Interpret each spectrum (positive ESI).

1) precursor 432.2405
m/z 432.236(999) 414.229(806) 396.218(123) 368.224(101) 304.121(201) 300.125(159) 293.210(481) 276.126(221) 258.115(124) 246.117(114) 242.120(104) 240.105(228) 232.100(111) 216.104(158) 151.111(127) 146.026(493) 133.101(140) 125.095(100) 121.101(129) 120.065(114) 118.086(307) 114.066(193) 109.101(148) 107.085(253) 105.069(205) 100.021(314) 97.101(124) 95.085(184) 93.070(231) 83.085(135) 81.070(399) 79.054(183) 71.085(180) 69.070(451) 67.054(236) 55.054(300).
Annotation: Fragments with one fitting formula: 118.086 C5H12NO2+, 107.085 C8H11+, 105.069 C8H9+, 93.070 C7H9+, 81.070 C6H9+, 69.070 C5H9+, 67.054 C5H7+, 55.054 C4H7+. Tentative formulas, best first: C21H38NO6S+ 0.82. If right, neutral C21H37NO6S, [M+H]+. RT = 5.1 min

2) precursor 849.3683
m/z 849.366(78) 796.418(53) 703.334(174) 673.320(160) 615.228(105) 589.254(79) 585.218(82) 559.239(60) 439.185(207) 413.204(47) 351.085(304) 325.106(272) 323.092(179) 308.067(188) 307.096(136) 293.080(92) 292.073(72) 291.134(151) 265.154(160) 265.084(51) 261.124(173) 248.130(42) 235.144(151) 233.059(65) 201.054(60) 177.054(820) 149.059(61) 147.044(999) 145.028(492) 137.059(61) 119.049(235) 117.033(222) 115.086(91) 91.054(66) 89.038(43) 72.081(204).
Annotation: C47H53N4O11+; most likely C47H52N4O11 as [M+H]+. No structure assigned. (p = 0.84). RT = 5.2 min

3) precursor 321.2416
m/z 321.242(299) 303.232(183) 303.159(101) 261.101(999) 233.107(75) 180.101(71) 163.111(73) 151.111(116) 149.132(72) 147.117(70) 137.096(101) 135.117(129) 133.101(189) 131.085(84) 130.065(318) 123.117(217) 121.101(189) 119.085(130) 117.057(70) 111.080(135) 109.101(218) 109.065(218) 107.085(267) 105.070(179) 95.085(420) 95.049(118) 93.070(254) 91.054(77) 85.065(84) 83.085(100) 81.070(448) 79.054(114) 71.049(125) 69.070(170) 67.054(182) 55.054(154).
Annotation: Losses from the precursor: H2O to 303.232. Composition C20H33O3+; not identified further. (p = 1.00). RT = 5.2 min

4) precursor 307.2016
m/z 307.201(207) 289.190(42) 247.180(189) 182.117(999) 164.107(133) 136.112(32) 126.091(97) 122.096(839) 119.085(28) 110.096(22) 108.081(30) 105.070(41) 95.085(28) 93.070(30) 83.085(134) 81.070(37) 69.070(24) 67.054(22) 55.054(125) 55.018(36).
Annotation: Losses from the precursor: C2H4O2 to 247.180. Tentative composition C17H27N2O3+. (p = 0.51). RT = 5.2 min

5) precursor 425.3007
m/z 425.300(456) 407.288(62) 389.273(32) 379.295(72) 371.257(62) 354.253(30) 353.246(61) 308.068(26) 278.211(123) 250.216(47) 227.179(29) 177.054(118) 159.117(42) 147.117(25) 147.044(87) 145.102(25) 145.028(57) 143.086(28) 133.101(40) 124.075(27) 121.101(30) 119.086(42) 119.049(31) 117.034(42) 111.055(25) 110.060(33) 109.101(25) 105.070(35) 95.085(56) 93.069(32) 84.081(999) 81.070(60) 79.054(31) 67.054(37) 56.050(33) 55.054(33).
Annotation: Composition C23H41N2O5+; not identified further. This scan alone may not settle the call. (p = 0.90). RT = 5.2 min

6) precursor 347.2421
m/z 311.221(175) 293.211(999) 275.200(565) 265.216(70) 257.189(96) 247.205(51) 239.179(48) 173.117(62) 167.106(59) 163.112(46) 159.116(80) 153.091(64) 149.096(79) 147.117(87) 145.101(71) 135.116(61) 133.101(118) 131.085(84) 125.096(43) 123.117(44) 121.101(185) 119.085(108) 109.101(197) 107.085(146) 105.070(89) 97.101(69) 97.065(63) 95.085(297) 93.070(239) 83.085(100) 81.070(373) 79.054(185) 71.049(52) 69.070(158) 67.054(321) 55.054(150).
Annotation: Losses from the precursor: 2 H2O to 311.221, 3 H2O to 293.211. Assigned ions: 293.211 C18H29O3+, 275.200 C18H27O2+, 95.085 C7H11+, 93.070 C7H9+, 81.070 C6H9+, 67.054 C5H7+. C18H35O6+; most likely C18H34O6 as [M+H]+. No structure assigned. (p = 0.98). RT = 5.2 min.
Candidates for C18H34O6 [M+H]+, with the chance of each: 30% Phloionic acid, O=C(O)CCCCCCCC(O)C(O)CCCCCCCC(=O)O; 70% none of these

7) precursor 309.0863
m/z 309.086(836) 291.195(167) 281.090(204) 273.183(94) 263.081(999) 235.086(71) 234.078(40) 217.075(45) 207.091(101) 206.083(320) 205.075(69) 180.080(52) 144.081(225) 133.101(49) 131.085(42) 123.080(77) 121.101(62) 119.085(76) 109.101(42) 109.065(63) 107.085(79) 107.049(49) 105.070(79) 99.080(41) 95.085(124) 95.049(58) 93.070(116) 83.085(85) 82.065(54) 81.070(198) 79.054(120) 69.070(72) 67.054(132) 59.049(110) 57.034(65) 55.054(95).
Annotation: Losses from the precursor: CO to 281.090, CH2O2 to 263.081. Fragments: 263.081 C16H11N2O2+, 67.054 C5H7+. Likely Flazin, O=C(O)c1cc2c([nH]c3ccccc32)c(-c2ccc(CO)o2)n1 (C17H12N2O4, [M+H]+). (p = 0.71). RT = 5.2 min.
Candidates for C17H12N2O4 [M+H]+, with the chance of each: 71% Flazin, O=C(O)c1cc2c([nH]c3ccccc32)c(-c2ccc(CO)o2)n1; 29% none of these

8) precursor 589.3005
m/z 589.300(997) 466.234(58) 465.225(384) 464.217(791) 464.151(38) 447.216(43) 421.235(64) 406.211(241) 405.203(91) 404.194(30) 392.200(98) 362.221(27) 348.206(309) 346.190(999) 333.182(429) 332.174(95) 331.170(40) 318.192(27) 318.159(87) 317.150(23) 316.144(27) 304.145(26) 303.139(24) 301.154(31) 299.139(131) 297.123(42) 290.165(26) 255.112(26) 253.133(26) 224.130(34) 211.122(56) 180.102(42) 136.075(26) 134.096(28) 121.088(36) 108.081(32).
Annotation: Fragments: 464.217 C26H30N3O5+, 406.211 C24H28N3O3+, 348.206 C22H26N3O+, 346.190 C22H24N3O+. C33H41N4O6+; most likely C33H40N4O6 as [M+H]+. No structure assigned. (p = 0.85). RT = 5.2 min.
Candidates for C33H40N4O6 [M+H]+, with the chance of each: 10% CC=C1C(=CC2=NC(=Cc3[nH]c(CC4NC(=O)C(CC)=C4C)c(C)c3CCC(=O)O)C(CCC(=O)O)=C2C)NC(=O)C1C (in silico); 90% none of these

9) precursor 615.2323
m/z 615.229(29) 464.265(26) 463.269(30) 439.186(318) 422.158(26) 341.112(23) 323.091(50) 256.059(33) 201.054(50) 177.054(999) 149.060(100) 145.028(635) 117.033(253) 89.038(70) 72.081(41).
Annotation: C34H35N2O9+; most likely C34H34N2O9 as [M+H]+. No structure assigned. (p = 0.70). RT = 5.3 min

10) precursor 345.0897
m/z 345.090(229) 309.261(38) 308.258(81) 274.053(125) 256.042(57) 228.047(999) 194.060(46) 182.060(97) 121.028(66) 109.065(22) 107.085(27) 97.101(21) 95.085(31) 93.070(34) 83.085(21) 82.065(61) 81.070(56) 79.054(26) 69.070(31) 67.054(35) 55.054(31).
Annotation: Fragment formulas: 274.053 C14H12NO3S+, 228.047 C13H10NOS+, 182.060 C12H8NO+, 121.028 C7H5O2+. C17H17N2O4S+; most likely C17H16N2O4S as [M+H]+. No structure assigned. (p = 0.80). RT = 5.3 min

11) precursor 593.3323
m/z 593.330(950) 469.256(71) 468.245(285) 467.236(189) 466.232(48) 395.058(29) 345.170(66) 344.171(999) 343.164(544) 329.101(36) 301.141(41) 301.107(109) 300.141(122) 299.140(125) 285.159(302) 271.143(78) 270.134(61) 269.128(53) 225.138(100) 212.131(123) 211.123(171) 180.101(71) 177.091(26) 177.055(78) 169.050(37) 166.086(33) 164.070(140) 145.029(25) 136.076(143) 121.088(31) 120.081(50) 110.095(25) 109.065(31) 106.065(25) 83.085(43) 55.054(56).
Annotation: C33H45N4O6+; most likely C33H44N4O6 as [M+H]+. No structure assigned. Likely class: Tetrapyrroles and derivatives. This scan alone may not settle the call. (p = 0.74). RT = 5.3 min.
Candidates for C33H44N4O6 [M+H]+, with the chance of each: 41% Urobilinogen, CCC1=C(C)C(Cc2[nH]c(Cc3[nH]c(CC4NC(=O)C(C)=C4CC)c(C)c3CCC(=O)O)c(CCC(=O)O)c2C)NC1=O; 7% CCC=C(C)C(Cc1[nH]c(C=C2N=C(CC3NC(=O)C(C)=C3CC)C(C)=C2CCC(=O)O)c(CCC(=O)O)c1C)NC=O; 52% none of these

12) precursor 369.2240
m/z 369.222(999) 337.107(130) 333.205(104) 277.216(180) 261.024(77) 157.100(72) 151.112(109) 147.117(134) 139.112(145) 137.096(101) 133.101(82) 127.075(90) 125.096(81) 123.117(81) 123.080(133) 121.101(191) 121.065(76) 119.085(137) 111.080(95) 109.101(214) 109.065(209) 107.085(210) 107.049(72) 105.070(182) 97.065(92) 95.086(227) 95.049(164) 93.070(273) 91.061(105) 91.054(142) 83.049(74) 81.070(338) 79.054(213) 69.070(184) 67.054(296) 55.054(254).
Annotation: Tentative composition C18H34NaO6+. (p = 0.65). RT = 5.3 min

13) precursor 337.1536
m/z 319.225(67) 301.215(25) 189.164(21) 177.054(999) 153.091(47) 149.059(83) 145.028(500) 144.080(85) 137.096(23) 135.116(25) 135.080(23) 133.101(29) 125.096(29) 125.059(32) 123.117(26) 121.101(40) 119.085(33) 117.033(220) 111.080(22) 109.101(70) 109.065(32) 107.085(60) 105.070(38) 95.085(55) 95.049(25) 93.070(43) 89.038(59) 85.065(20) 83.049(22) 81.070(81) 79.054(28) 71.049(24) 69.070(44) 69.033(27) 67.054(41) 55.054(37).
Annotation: Main product ions: 177.054 C10H9O3+, 149.059 C9H9O2+, 145.028 C9H5O2+, 144.080 C10H10N+, 117.033 C8H5O+, 81.070 C6H9+. Likely COc1cc(C=CC(=O)NCCc2c[nH]c3ccccc23)ccc1O (C20H20N2O3, [M+H]+). (p = 0.76). RT = 5.3 min.
Candidates for C20H20N2O3 [M+H]+, with the chance of each: 76% COc1cc(C=CC(=O)NCCc2c[nH]c3ccccc23)ccc1O; 24% none of these

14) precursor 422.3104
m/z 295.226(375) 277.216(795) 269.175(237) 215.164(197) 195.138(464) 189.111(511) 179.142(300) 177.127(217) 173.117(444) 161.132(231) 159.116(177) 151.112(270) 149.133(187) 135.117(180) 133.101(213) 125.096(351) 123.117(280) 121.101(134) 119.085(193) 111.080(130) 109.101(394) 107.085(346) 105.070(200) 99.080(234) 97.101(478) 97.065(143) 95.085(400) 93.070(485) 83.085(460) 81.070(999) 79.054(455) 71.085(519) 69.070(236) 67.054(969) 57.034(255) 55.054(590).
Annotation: Assigned ions: 277.216 C18H29O2+, 189.111 C9H17O4+, 81.070 C6H9+, 71.085 C5H11+, 67.054 C5H7+, 55.054 C4H7+. Probably MG 18:1;O3, C21H40O7, as [M+NH4]+. (p = 0.83). RT = 5.4 min

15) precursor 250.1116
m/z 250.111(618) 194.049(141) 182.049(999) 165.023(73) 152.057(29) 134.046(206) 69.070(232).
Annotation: Losses from the precursor: C4H8 to 194.049, C5H8 to 182.049. Fragments: 194.049 C7H8N5S+, 182.049 C6H8N5S+, 165.023 C6H5N4S+, 134.046 C5H4N5+, 69.070 C5H9+. [M+H]+ of C11H15N5S; best candidate, uncertain: N-(3-methylbut-2-enyl)-2-methylsulfanyl-7H-purin-6-amine, CSc1nc(NCC=C(C)C)c2[nH]cnc2n1. (p = 0.52). RT = 5.4 min.
Candidates for C11H15N5S [M+H]+, with the chance of each: 52% N-(3-methylbut-2-enyl)-2-methylsulfanyl-7H-purin-6-amine, CSc1nc(NCC=C(C)C)c2[nH]cnc2n1; 48% none of these

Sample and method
Species: Mus musculus
MS platform: Q Exactive
Material: feces
Extract: 70% methanol
Dataset: BAAT knockout mouse metabolome
